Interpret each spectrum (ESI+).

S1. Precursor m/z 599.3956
strong (>30%): 127.0388 95.0854 119.0854 81.0696 146.0596 105.0699 145.1009 437.3388 93.0696 121.1010 162.0548
medium (5-30%): 101.0232 192.0652 203.1428 107.0854 173.1320 161.1327 175.1478 147.1165 133.1008 131.0854 109.1010 455.3500 159.1166 419.3290 187.1482 203.1797 145.0497 231.1738 67.0542 71.0126 201.1635 91.0676 189.1635 355.2618 91.0539
ID: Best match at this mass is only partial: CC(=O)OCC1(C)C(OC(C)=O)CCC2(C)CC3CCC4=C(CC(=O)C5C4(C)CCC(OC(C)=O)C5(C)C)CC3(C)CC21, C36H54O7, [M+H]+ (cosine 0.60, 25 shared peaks). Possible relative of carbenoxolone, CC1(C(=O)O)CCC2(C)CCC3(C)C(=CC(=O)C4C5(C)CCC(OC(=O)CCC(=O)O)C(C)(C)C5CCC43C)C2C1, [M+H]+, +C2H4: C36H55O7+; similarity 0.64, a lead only. Low-mass fragments fit 173.1320 C13H17+, 161.1327 C12H17+, 159.1166 C12H15+, 147.1165 C11H15+, 145.1009 C11H13+, 133.1008 C10H13+, 131.0854 C10H11+, 127.0388 C6H7O3+, 121.1010 C9H13+, 119.0854 C9H11+, 109.1010 C8H13+, 107.0854 C8H11+, 105.0699 C8H9+, 101.0232 C4H5O3+, 95.0854 C7H11+, 93.0696 C7H9+, 91.0539 C7H7+, 81.0696 C6H9+, 71.0126 C3H3O2+, 67.0542 C5H7+. RT 414 s.

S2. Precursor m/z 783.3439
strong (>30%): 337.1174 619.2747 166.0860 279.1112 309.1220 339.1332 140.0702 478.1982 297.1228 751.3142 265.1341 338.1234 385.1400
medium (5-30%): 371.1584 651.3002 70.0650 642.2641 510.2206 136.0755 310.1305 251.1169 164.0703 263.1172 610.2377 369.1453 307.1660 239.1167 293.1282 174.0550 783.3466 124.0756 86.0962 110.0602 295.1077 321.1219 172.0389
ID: Best ion formula, uncertain: C39H51N4O13+. Estimated probability 0.69. RT 270 s.
Peak formulas, by exact mass: m/z 70.0650 C4H8N+ | m/z 86.0962 C5H12N+ | m/z 110.0602 C6H8NO+ | m/z 124.0756 C7H10NO+ | m/z 136.0755 C8H10NO+ | m/z 140.0702 C7H10NO2+ | m/z 164.0703 C9H10NO2+ | m/z 166.0860 C9H12NO2+ | m/z 172.0389 C10H6NO2+ | m/z 174.0550 C10H8NO2+ | m/z 239.1167 C15H15N2O+ | m/z 251.1169 C16H15N2O+ | m/z 263.1172 C17H15N2O+ | m/z 265.1341 C17H17N2O+ | m/z 293.1282 C18H17N2O2+ | m/z 295.1077 C17H15N2O3+ | m/z 297.1228 C17H17N2O3+ | m/z 309.1220 C18H17N2O3+ | m/z 310.1305 C18H18N2O3+• | m/z 321.1219 C19H17N2O3+ | m/z 337.1174 C19H17N2O4+ | m/z 339.1332 C19H19N2O4+ | m/z 369.1453 C23H19N3O2+• | m/z 371.1584 C20H23N2O5+ | m/z 385.1400 C20H21N2O6+ | m/z 510.2206 C24H34N2O10+• | m/z 610.2377 C31H36N3O10+ (C8H15NO3 lost) | m/z 642.2641 C32H40N3O11+ (C7H11NO2 lost) | m/z 783.3466 C39H51N4O13+ precursor

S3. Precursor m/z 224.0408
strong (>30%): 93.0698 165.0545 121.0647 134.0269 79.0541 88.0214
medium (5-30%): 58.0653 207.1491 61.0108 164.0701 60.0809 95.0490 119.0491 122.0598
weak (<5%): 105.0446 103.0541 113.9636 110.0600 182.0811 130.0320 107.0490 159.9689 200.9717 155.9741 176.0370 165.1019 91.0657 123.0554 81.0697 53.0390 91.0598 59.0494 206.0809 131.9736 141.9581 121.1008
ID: Likely formula C7H13NO3S2 ([M+H]+, ion C7H14NO3S2+). Likely class: Carboxylic acids and derivatives. A better scan would help confirm this. Estimated probability 0.87. RT 233 s.
Possible structures for C7H13NO3S2 [M+H]+ (probability): 33% 2-acetamido-3-(methylsulfanylmethylsulfanyl)propanoic acid, CSCSCC(NC(C)=O)C(=O)O | 4% 2-acetamido-4-(methyldisulfanyl)butanoic acid, CSSCCC(NC(C)=O)C(=O)O | 63% something else
Peak formulas, by exact mass: m/z 58.0653 C3H8N+ (C4H6O3S2 lost) | m/z 60.0809 C3H10N+ (C4H4O3S2 lost) | m/z 61.0108 C2H5S+ (C5H9NO3S lost) | m/z 79.0541 C6H7+ (CH7NO3S2 lost) | m/z 88.0214 C3H6NS+ (C4H8O3S lost) | m/z 93.0698 C7H9+ (H5NO3S2 lost) | m/z 95.0490 C6H7O+ (CH7NO2S2 lost) | m/z 122.0598 C7H8NO+ (H6O2S2 lost) | m/z 134.0269 C4H8NO2S+ (C3H6OS lost)

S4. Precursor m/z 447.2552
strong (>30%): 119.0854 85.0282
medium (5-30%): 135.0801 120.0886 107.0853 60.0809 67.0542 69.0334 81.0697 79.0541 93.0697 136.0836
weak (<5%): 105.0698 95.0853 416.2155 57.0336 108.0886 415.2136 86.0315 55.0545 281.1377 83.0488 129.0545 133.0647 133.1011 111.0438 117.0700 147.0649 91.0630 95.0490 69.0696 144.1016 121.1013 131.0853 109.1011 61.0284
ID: Best ion formula, uncertain: C25H36NO6+. What was isolated is the M+1 isotope of that ion. Estimated probability 0.74. RT 376 s.

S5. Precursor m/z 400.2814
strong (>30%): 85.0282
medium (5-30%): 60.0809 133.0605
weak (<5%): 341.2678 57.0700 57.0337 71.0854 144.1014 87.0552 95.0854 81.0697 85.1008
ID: Candidate ion formulas, none certain: C20H38N3O5+, score 0.14. Low-mass fragments fit 85.0282 C4H5O2+, 60.0809 C3H10N+. Often a marker: 85.0282 (the acylcarnitine marker); isomers are possible. RT 400 s.

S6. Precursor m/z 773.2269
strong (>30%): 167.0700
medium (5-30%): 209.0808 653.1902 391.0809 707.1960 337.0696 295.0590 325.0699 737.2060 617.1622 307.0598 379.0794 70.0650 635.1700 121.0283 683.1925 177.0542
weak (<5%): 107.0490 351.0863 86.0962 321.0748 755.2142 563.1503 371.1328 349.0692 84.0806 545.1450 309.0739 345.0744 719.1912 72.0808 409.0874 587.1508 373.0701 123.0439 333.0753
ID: Likely formula C37H40O18 ([M+H]+, ion C37H41O18+). Likely class: Flavonoids. Estimated probability 0.87. RT 261 s.
Peak formulas, by exact mass: m/z 107.0490 C7H7O+ | m/z 121.0283 C7H5O2+ | m/z 167.0700 C9H11O3+ | m/z 177.0542 C10H9O3+ | m/z 209.0808 C11H13O4+ | m/z 295.0590 C17H11O5+ | m/z 307.0598 C18H11O5+ | m/z 321.0748 C19H13O5+ | m/z 325.0699 C18H13O6+ | m/z 337.0696 C19H13O6+ | m/z 351.0863 C20H15O6+ | m/z 379.0794 C21H15O7+ | m/z 391.0809 C22H15O7+ | m/z 707.1960 C36H35O15+ (CH6O3 lost) | m/z 737.2060 C37H37O16+ (2 H2O lost)

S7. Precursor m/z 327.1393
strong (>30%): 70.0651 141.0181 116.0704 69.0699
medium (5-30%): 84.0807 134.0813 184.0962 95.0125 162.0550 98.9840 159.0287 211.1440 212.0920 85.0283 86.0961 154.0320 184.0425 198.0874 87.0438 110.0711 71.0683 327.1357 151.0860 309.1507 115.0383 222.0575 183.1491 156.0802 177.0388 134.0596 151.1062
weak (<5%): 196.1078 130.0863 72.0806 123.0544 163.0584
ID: Low-mass fragments fit 159.0287 C6H7O5+, 134.0813 C5H12NO3+, 116.0704 C5H10NO2+, 115.0383 C5H7O3+, 110.0711 C5H8N3+, 95.0125 C5H3O2+, 87.0438 C4H7O2+, 86.0961 C5H12N+, 85.0283 C4H5O2+, 84.0807 C5H10N+, 70.0651 C4H8N+, 69.0699 C5H9+. Often a marker: 84.0807 (lysine or pipecolate immonium), 70.0651 (proline immonium); isomers are possible. RT 225 s.

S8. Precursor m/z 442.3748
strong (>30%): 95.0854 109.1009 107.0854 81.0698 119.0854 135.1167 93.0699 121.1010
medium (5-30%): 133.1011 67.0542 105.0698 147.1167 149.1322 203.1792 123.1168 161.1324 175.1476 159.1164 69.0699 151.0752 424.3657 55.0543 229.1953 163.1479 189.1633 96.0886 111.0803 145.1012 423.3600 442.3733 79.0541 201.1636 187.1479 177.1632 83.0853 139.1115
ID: Likely formula C30H48O2 ([M+H]+, ion C30H49O2+). Likely class: Prenol lipids. What was isolated is the M+1 isotope of that ion. Estimated probability 0.78. RT 447 s.

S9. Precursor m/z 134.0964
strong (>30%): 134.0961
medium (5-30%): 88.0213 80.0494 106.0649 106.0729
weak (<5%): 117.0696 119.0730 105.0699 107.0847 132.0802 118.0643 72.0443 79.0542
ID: Composition C9H12N+; not identified further. May be an in-source fragment. Estimated probability 1.00. RT 264 s.
Peak formulas, by exact mass: m/z 79.0542 C6H7+ (C3H5N lost) | m/z 80.0494 C5H6N+ (C4H6 lost) | m/z 105.0699 C8H9+ (CH3N lost) | m/z 106.0649 C7H8N+ (C2H4 lost) | m/z 107.0847 C8H11+ (HCN lost) | m/z 117.0696 C9H9+ (NH3 lost) | m/z 118.0643 C8H8N+ (CH4 lost) | m/z 119.0730 C8H9N+• | m/z 134.0961 C9H12N+ precursor

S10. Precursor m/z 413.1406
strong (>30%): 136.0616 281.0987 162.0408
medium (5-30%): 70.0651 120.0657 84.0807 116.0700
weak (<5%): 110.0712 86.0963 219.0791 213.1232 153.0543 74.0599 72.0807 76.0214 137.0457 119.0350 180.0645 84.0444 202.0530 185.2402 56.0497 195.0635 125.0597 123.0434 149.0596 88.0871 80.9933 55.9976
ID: [M+H]+ of C15H20N6O8, probably N6-Threonylcarbamoyladenosine, CC(O)C(NC(=O)Nc1ncnc2c1ncn2C1OC(CO)C(O)C1O)C(=O)O. Likely class: Purine nucleosides. Estimated probability 0.73. RT 207 s.
Possible structures for C15H20N6O8 [M+H]+ (probability): 73% N6-Threonylcarbamoyladenosine, CC(O)C(NC(=O)Nc1ncnc2c1ncn2C1OC(CO)C(O)C1O)C(=O)O | 27% something else
Peak formulas, by exact mass: m/z 70.0651 C4H8N+ | m/z 74.0599 C3H8NO+ | m/z 84.0807 C5H10N+ | m/z 86.0963 C5H12N+ | m/z 110.0712 C5H8N3+ | m/z 116.0700 C5H10NO2+ | m/z 120.0657 C4H10NO3+ from *NC(C(=O)O)C(C)O | m/z 136.0616 C5H6N5+ protonated adenine | m/z 153.0543 C8H9O3+ | m/z 162.0408 C6H4N5O+ | m/z 213.1232 C10H17N2O3+ | m/z 281.0987 C10H13N6O4+ from *n1cnc2c(NC(=O)NC(C(=O)O)C(C)O)ncnc21

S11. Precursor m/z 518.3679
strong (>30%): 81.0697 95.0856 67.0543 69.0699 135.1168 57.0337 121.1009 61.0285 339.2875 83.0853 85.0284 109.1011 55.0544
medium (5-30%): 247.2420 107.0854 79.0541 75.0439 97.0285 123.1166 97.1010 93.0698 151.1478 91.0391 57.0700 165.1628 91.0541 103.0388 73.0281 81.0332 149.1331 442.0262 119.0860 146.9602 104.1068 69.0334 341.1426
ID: Candidate ion formulas, none certain: C27H52NO8+, score 0.84. Under C27H52NO8+: peaks explained: 339.2875 C21H39O3+, 247.2420 C18H31+, 165.1628 C12H21+, 151.1478 C11H19+, 149.1331 C11H17+, 135.1168 C10H15+, 123.1166 C9H15+, 121.1009 C9H13+, 119.0860 C9H11+, 109.1011 C8H13+, 107.0854 C8H11+, 103.0388 C4H7O3+, 97.1010 C7H13+, 97.0285 C5H5O2+, 95.0856 C7H11+, 93.0698 C7H9+, 91.0541 C7H7+, 91.0391 C3H7O3+, 85.0284 C4H5O2+, 83.0853 C6H11+, 81.0697 C6H9+, 81.0332 C5H5O+, 79.0541 C6H7+, 75.0439 C3H7O2+, 73.0281 C3H5O2+, 69.0699 C5H9+, 69.0334 C4H5O+, 67.0543 C5H7+, 61.0285 C2H5O2+, 57.0700 C4H9+, 57.0337 C3H5O+, 55.0544 C4H7+. RT 461 s.

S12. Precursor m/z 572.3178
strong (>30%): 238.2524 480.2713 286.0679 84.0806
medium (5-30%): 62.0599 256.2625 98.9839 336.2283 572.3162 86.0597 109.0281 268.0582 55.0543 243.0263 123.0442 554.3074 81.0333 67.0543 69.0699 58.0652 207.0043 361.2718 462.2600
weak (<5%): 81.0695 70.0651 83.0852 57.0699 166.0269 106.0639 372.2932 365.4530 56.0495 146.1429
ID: Candidate ion formulas, none certain: C25H51NO11P+, score 0.72; C30H47NNaO8+, score 0.20. If right, neutral C25H50NO11P, [M+H]+. Under C25H51NO11P+: fragments: 554.3074 C25H49NO10P+, 480.2713 C22H43NO8P+, 462.2600 C22H41NO7P+, 361.2718 C23H37O3+, 336.2283 C16H35NO4P+, 286.0679 C8H17NO8P+, 268.0582 C8H15NO7P+, 256.2625 C16H34NO+, 243.0263 C6H12O8P+, 238.2524 C16H32N+, 207.0043 C6H8O6P+, 166.0269 C4H9NO4P+, 123.0442 C7H7O2+, 109.0281 C6H5O2+, 98.9839 H4O4P+, 86.0597 C4H8NO+, 84.0806 C5H10N+, 83.0852 C6H11+, 81.0695 C6H9+, 81.0333 C5H5O+, 70.0651 C4H8N+, 69.0699 C5H9+, 67.0543 C5H7+, 62.0599 C2H8NO+, 58.0652 C3H8N+, 57.0699 C4H9+, 55.0543 C4H7+. RT 396 s.

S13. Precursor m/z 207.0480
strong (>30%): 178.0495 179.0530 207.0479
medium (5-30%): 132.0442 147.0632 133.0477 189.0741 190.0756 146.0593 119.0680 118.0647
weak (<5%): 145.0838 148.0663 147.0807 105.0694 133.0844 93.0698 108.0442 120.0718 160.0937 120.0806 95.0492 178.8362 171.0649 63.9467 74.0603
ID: Tentatively xanthurenic acid, O=C(O)c1cc(O)c2cccc(O)c2n1 (C10H7NO4, [M+H]+). Likely class: Quinolines and derivatives. What was isolated is the M+1 isotope of that ion. Estimated probability 0.70. RT 180 s.

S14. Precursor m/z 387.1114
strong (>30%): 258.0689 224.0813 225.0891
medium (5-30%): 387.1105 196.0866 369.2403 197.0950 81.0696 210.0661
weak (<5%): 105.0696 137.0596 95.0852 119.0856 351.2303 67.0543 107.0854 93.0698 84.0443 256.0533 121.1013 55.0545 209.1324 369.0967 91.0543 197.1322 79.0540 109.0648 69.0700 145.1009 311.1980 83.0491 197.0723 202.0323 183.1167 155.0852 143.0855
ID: Candidate ion formulas, none certain: C18H19N4O4S+, score 0.63. If right, neutral C18H18N4O4S, [M+H]+. Under C18H19N4O4S+: main product ions: 258.0689 C13H12N3OS+, 224.0813 C13H10N3O+, 210.0661 C12H8N3O+, 196.0866 C12H10N3+, 137.0596 C8H9O2+, 119.0856 C9H11+, 105.0696 C8H9+, 95.0852 C7H11+, 81.0696 C6H9+. Precursor loses C5H7NO3 to 258.0689. RT 308 s.

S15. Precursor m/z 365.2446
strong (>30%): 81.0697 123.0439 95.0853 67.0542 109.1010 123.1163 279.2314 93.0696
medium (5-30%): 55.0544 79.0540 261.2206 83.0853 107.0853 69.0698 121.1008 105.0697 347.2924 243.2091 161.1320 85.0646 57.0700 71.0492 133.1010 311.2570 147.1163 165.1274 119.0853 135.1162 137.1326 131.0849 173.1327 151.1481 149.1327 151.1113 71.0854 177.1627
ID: Candidate ion formulas, none certain: C18H38O5P+, score 0.38. Low-mass fragments fit 173.1327 C13H17+, 165.1274 C11H17O+, 161.1320 C12H17+, 151.1481 C11H19+, 151.1113 C10H15O+, 149.1327 C11H17+, 147.1163 C11H15+, 137.1326 C10H17+, 135.1162 C10H15+, 133.1010 C10H13+, 131.0849 C10H11+, 123.1163 C9H15+, 123.0439 C7H7O2+, 121.1008 C9H13+, 119.0853 C9H11+, 109.1010 C8H13+, 107.0853 C8H11+, 105.0697 C8H9+, 95.0853 C7H11+, 93.0696 C7H9+, 85.0646 C5H9O+, 83.0853 C6H11+, 81.0697 C6H9+, 79.0540 C6H7+, 71.0854 C5H11+, 71.0492 C4H7O+, 69.0698 C5H9+, 67.0542 C5H7+, 57.0700 C4H9+, 55.0544 C4H7+. RT 400 s.

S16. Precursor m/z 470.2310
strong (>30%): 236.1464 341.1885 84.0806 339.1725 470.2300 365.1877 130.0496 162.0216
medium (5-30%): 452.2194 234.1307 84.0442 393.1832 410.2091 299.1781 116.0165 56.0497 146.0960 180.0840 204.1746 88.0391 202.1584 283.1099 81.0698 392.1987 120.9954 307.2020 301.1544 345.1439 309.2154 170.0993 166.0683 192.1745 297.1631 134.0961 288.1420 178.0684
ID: Best ion formula, uncertain: C22H36N3O6S+. Likely class: Carboxylic acids and derivatives. Estimated probability 0.69. RT 314 s.
Peak formulas, by exact mass: m/z 56.0497 C3H6N+ | m/z 81.0698 C6H9+ | m/z 84.0442 C4H6NO+ | m/z 84.0806 C5H10N+ | m/z 88.0391 C3H6NO2+ | m/z 116.0165 C4H6NOS+ | m/z 120.9954 C3H5O3S+ | m/z 130.0496 C5H8NO3+ | m/z 134.0961 C9H12N+ | m/z 146.0960 C10H12N+ | m/z 162.0216 C5H8NO3S+ | m/z 166.0683 C9H12NS+ | m/z 170.0993 C9H16NS+ | m/z 178.0684 C10H12NS+ | m/z 180.0840 C10H14NS+ | m/z 192.1745 C13H22N+ | m/z 202.1584 C14H20N+ | m/z 204.1746 C14H22N+ | m/z 234.1307 C14H20NS+ | m/z 236.1464 C14H22NS+ | m/z 283.1099 C13H19N2O3S+ (C9H17NO3 lost) | m/z 288.1420 C17H22NOS+ (C5H14N2O5 lost) | m/z 297.1631 C15H25N2O2S+ (C7H11NO4 lost) | m/z 299.1781 C15H27N2O2S+ (C7H9NO4 lost) | m/z 301.1544 C17H21N2O3+ (C5H15NO3S lost) | m/z 307.2020 C17H27N2O3+ (C5H9NO3S lost) | m/z 339.1725 C17H27N2O3S+ (C5H9NO3 lost) | m/z 341.1885 C17H29N2O3S+ (C5H7NO3 lost) | m/z 365.1877 C19H29N2O3S+ (C3H7NO3 lost) | m/z 392.1987 C20H30N3O3S+ (C2H6O3 lost) | m/z 393.1832 C20H29N2O4S+ (C2H7NO2 lost) | m/z 410.2091 C20H32N3O4S+ (C2H4O2 lost) | m/z 452.2194 C22H34N3O5S+ (H2O lost) | m/z 470.2300 C22H36N3O6S+ precursor

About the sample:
Organism: Mus musculus
Mass spectrometer: Q Exactive
Study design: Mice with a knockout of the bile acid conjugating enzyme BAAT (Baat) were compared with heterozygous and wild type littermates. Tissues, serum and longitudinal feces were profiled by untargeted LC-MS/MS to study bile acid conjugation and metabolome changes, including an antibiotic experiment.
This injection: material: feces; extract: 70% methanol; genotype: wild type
Title: BAAT knockout mouse metabolome
MassIVE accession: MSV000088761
